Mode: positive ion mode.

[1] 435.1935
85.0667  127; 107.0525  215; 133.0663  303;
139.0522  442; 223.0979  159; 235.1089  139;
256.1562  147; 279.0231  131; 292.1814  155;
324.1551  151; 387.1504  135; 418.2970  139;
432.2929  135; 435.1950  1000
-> By mass alone: 85.0667 C5H9O+. RT 3.3 min.

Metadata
Organism or sample type: Homo sapiens
Instrument: maXis
Study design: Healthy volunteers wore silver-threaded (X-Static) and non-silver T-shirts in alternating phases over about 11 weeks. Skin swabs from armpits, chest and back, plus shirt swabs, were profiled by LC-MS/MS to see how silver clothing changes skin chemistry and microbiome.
Clinical group: healthy
Time: Week 11
Method: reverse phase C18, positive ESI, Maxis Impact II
Material: skin swab, lower back
Title: Lululemon clothes study
MassIVE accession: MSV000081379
